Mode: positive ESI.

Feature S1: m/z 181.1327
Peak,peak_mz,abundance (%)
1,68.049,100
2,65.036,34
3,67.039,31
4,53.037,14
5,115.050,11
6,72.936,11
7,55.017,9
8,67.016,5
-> C10H17N2O+; most likely C10H16N2O as [M+H]+. No structure assigned. (p = 0.80). RT = 57 s.
Peak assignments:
68.049 C4H6N+
67.016 C4H3O+
55.017 C3H3O+
53.037 C4H5+

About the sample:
Organism: Antarctic bacteria
MS platform: Agilent QTOF
Preparation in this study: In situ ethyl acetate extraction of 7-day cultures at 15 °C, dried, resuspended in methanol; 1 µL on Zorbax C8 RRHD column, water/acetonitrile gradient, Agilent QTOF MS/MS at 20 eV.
Treatment: sodium nitroprusside (SNP)
Medium: CGA
Title: Genomic and metabolomic analysis of Antarctic bacteria revealed culture and elicitation conditions for the production of antimicrobial compounds
Tags: Metabolome, Antarctic, Bacteria
Accession: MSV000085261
